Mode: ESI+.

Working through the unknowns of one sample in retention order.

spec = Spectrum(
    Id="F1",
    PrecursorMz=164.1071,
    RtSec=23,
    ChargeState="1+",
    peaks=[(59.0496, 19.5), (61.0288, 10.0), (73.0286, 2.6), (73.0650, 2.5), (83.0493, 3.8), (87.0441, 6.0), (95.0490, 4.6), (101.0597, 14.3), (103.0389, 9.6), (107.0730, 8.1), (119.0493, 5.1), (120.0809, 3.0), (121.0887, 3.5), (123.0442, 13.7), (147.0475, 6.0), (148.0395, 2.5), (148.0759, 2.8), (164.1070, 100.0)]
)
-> C10H14NO+; most likely C10H13NO as [M+H]+. No structure assigned.

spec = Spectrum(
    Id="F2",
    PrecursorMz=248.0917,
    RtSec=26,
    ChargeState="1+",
    peaks=[(70.0654, 14.0, "C4H8N+ (loss of C9H6O4)"), (72.0810, 2.9), (84.0809, 3.0, "C5H10N+ (loss of C8H4O4)"), (86.0964, 3.5), (95.0491, 4.4, "C6H7O+ (loss of C7H7NO3)"), (95.0604, 4.0), (111.0443, 2.6, "C6H7O2+ (loss of C7H7NO2)"), (124.0872, 3.8), (158.0964, 7.0, "C11H12N+ (loss of C2H2O4)"), (176.1183, 5.7), (204.0864, 3.3), (207.9456, 3.1), (224.9270, 5.0), (230.0809, 4.0, "C13H12NO3+ (loss of H2O)"), (231.0766, 2.5), (232.1178, 2.6), (232.1543, 3.5), (248.0916, 100.0, "precursor")]
)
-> Ion formula probably C13H14NO4+. Confidence 0.59.
Chance of each structure for C13H13NO4 [M+H]+: O=C1c2cc3c(cc2OC2CCCN12)OCCO3, p=0.14 | none of these, p=0.86

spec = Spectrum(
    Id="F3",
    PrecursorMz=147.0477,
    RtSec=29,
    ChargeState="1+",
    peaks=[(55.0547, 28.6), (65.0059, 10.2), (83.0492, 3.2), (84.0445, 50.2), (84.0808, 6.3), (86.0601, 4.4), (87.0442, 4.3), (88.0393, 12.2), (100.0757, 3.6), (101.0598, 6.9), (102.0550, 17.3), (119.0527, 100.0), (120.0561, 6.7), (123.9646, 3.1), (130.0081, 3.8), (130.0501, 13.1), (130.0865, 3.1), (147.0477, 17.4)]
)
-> Losses from the precursor: CO to 119.0527. Small ions: 101.0598 C5H9O2+, 84.0445 C4H6NO+, 55.0547 C4H7+.

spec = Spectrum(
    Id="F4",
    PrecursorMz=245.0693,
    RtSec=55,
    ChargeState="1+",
    peaks=[(70.0654, 8.1, "C4H8N+ (loss of C4H5N3O3S)"), (84.0443, 6.8, "C4H6NO+ (loss of C4H7N3O2S)"), (86.0965, 11.2, "C5H12N+ (loss of C3HN3O3S)"), (96.0442, 10.6, "C5H6NO+ (loss of C3H7N3O2S)"), (123.0441, 11.9), (124.0872, 15.8, "C6H10N3+ (loss of C2H3NO3S)"), (126.0915, 8.5, "C7H12NO+ (loss of CHN3O2S)"), (128.9402, 6.3), (135.0806, 7.4), (151.0756, 21.7), (199.0647, 100.0, "C7H11N4OS+ (loss of CH2O2)"), (217.0748, 69.3, "C7H13N4O2S+ (loss of CO)"), (218.0780, 11.3), (227.0591, 16.8, "C8H11N4O2S+ (loss of H2O)"), (245.0695, 31.7, "precursor")]
)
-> Ion formula probably C8H13N4O3S+. This scan alone may not settle the call. Confidence 0.64.

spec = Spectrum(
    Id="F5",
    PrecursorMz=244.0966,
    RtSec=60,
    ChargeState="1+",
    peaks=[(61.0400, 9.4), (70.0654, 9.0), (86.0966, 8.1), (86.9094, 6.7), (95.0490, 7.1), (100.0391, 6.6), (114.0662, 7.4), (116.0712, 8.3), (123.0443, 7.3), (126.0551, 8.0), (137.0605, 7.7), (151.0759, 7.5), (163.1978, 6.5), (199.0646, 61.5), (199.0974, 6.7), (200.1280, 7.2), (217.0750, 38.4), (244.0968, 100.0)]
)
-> Ion formula probably C14H14NO3+. This scan alone may not settle the call.

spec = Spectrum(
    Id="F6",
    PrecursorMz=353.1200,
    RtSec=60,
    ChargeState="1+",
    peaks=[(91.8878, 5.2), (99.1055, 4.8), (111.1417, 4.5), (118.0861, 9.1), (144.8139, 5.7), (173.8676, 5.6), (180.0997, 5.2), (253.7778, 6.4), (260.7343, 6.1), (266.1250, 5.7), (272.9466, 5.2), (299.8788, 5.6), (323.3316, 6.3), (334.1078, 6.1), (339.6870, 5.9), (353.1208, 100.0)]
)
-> Ion formula probably C15H22NaO8+. Another ion of the same compound would help confirm this.

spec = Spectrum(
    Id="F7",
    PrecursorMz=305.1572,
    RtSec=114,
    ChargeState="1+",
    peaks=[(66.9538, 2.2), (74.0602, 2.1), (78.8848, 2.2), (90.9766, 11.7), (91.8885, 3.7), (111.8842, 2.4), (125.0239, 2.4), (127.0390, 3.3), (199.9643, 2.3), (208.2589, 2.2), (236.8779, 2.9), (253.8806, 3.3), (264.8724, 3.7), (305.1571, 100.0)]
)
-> Composition C12H26NaO7+; not identified further. Another ion of the same compound would help confirm this.

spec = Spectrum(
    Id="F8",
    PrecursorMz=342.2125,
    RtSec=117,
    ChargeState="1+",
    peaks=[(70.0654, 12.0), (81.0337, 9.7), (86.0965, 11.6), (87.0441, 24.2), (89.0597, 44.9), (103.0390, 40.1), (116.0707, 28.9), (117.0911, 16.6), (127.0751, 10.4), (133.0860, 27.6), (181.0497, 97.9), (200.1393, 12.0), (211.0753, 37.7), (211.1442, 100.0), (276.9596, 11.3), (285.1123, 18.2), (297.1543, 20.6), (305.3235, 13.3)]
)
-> Losses from the precursor: C2H7N to 297.1543. Small ions: 133.0860 C6H13O3+, 127.0751 C7H11O2+, 117.0911 C6H13O2+, 116.0707 C5H10NO2+, 103.0390 C4H7O3+, 89.0597 C4H9O2+, 87.0441 C4H7O2+, 86.0965 C5H12N+, 81.0337 C5H5O+, 70.0654 C4H8N+.
